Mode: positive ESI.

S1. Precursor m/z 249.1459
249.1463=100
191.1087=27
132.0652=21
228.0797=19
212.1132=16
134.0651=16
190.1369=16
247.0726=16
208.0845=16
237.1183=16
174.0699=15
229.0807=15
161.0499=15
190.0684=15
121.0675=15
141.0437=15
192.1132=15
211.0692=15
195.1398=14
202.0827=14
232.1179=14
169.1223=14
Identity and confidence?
Best ion formula, uncertain: C13H22NaO3+. Another ion of the same compound would help confirm this. Much of the strong signal is not assigned to this ion. RT 210 s.

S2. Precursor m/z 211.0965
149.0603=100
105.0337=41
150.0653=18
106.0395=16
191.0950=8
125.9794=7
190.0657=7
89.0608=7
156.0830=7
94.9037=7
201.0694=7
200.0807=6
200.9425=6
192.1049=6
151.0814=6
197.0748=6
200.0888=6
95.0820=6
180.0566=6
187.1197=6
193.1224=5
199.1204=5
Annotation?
Ion C11H15O4+, likely [M+H]+ of C11H14O4; structure open. Estimated probability 0.79. RT 213 s.
Chance of each structure for C11H14O4 [M+H]+: 2-(2-Hydroxyethoxy)ethyl benzoate, O=C(OCCOCCO)c1ccccc1 0.10; something else 0.90
Assigned peaks: 89.0608 C4H9O2+; 105.0337 C7H5O+; 149.0603 C9H9O2+ (C2H6O2 lost)

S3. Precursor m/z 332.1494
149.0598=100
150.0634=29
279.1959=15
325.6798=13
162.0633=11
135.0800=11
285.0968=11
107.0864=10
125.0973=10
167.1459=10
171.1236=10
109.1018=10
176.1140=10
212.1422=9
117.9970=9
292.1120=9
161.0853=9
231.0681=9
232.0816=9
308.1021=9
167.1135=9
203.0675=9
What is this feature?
Best ion formula, uncertain: C18H22NO5+. Estimated probability 0.57. RT 214 s.
Assigned peaks: 107.0864 C8H11+; 109.1018 C8H13+; 125.0973 C8H13O+; 135.0800 C9H11O+; 149.0598 C9H9O2+; 212.1422 C15H18N+

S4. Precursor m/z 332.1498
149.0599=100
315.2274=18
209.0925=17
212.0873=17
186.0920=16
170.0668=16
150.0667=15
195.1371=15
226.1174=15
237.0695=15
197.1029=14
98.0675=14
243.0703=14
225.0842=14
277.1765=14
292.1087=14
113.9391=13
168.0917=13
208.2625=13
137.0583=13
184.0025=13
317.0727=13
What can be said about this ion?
Best ion formula, uncertain: C18H22NO5+. Much of the strong signal is not assigned to this ion. RT 215 s.

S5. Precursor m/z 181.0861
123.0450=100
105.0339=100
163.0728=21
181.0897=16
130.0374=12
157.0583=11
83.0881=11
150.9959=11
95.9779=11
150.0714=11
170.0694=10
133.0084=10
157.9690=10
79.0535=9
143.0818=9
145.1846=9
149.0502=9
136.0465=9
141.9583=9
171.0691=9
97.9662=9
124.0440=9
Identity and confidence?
Ion C10H13O3+, likely [M+H]+ of C10H12O3; structure open. Estimated probability 0.82. RT 216 s.
Chance of each structure for C10H12O3 [M+H]+: 2-hydroxypropyl benzoate, CC(O)COC(=O)c1ccccc1 0.38; 1-hydroxypropan-2-yl benzoate, CC(CO)OC(=O)c1ccccc1 0.13; 3-hydroxypropyl benzoate, O=C(OCCCO)c1ccccc1 0.05; something else 0.44
Assigned peaks: 79.0535 C6H7+; 105.0339 C7H5O+ (C3H8O2 lost); 123.0450 C7H7O2+ (C3H6O lost)

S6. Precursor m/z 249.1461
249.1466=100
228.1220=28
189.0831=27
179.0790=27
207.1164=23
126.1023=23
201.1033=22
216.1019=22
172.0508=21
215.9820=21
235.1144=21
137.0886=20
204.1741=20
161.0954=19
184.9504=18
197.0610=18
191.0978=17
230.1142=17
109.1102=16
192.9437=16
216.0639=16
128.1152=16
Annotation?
Best ion formula, uncertain: C13H22NaO3+. Another ion of the same compound would help confirm this. Much of the strong signal is not assigned to this ion. RT 216 s.

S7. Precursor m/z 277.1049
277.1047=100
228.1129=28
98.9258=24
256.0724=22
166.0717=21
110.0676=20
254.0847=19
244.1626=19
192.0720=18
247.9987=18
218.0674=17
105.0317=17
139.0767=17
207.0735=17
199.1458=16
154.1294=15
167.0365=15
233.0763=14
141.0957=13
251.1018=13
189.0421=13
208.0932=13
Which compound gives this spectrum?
Best ion formula, uncertain: C13H18NaO5+. Another ion of the same compound would help confirm this. RT 216 s.

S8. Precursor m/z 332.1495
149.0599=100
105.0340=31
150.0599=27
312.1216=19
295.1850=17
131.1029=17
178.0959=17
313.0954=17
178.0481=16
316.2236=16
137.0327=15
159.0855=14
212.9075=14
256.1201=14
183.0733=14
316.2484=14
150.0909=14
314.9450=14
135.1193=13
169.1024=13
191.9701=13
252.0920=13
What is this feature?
Best ion formula, uncertain: C18H22NO5+. Much of the strong signal is not assigned to this ion. RT 217 s.

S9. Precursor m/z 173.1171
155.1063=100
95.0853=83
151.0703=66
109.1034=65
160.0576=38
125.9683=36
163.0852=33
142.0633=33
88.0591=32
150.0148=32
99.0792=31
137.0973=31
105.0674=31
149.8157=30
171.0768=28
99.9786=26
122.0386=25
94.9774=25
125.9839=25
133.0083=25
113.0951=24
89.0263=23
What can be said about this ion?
Best ion formula, uncertain: C9H17O3+. Much of the strong signal is not assigned to this ion. RT 218 s.

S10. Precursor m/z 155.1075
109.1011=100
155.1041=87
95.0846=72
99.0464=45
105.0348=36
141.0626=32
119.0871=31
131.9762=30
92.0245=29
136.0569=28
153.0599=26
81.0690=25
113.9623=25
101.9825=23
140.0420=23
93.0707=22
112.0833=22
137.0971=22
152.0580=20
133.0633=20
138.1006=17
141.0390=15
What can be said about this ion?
Losses from the precursor: H2O to 137.0971, 2 H2O to 119.0871, CH2O2 to 109.1011. Fragments with one fitting formula: 93.0707 C7H9+. RT 220 s.

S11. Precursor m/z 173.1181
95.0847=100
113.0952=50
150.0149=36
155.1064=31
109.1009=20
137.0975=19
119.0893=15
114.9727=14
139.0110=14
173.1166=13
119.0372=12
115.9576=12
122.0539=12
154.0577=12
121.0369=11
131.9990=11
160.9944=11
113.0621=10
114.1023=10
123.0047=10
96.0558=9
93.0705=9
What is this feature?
Ion C9H17O3+, likely [M+H]+ of C9H16O3; structure open. Estimated probability 0.76. RT 220 s.
Chance of each structure for C9H16O3 [M+H]+: 3-(2,2-dimethylcyclopropyl)-3-hydroxybutanoic acid, CC1(C)CC1C(C)(O)CC(=O)O 0.10; 6-tert-butyl-4-hydroxyoxan-2-one, CC(C)(C)C1CC(O)CC(=O)O1 0.07; Prelactone B, CC(C)C1OC(=O)CC(O)C1C 0.06; something else 0.77
Assigned peaks: 93.0705 C7H9+ (C2H8O3 lost); 95.0847 C7H11+ (C2H6O3 lost); 109.1009 C8H13+ (CH2O2 + H2O lost); 113.0952 C7H13O+ (C2H4O2 lost); 137.0975 C9H13O+ (2 H2O lost); 155.1064 C9H15O2+ (H2O lost); 173.1166 C9H17O3+ precursor

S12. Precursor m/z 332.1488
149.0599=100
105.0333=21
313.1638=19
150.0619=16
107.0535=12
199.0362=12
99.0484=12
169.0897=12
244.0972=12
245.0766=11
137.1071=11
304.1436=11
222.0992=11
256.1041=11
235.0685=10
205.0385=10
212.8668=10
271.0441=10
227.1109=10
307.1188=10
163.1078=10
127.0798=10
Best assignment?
Best ion formula, uncertain: C18H22NO5+. RT 222 s.

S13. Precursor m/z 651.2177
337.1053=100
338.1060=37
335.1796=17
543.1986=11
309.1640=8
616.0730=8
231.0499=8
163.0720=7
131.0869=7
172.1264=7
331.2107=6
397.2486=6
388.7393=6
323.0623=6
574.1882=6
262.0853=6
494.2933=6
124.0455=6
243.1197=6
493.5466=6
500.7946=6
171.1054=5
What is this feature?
Tentative formulas, best first: C31H36N2NaO12+ (81% of fragment height). RT 223 s.

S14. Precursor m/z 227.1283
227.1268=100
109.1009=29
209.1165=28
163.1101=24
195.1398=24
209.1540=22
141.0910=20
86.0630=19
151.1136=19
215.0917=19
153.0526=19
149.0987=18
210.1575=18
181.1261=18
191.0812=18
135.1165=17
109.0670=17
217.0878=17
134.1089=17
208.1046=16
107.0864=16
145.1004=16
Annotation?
Ion formula C12H19O4+; adduct and structure open. Much of the strong signal is not assigned to this ion. RT 225 s.

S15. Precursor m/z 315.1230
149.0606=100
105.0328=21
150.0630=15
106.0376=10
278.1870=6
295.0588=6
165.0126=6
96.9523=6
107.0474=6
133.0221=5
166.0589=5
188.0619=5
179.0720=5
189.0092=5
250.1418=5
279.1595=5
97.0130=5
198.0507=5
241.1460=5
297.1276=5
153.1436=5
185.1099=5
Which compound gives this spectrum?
[M+H]+ of C18H18O5; a weak lead is Diethylene glycol dibenzoate, O=C(OCCOCCOC(=O)c1ccccc1)c1ccccc1 or something close to it. Estimated probability 0.60. RT 228 s.
Chance of each structure for C18H18O5 [M+H]+: Diethylene glycol dibenzoate, O=C(OCCOCCOC(=O)c1ccccc1)c1ccccc1 0.43; something else 0.57
Assigned peaks: 97.0130 CH5O5+; 105.0328 C7H5O+; 149.0606 C9H9O2+; 179.0720 C10H11O3+

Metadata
Organism or sample type: Homo sapiens
Mass spectrometer: maXis (Bruker Daltonics maXis series)
Preparation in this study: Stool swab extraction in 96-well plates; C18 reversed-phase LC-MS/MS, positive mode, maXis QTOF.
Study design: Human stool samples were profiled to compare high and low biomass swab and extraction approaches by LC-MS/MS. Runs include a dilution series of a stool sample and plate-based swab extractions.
Sample metadata: material: human stool
Dataset: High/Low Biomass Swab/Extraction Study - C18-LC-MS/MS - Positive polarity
Tags: HighBiomass, LowBiomass
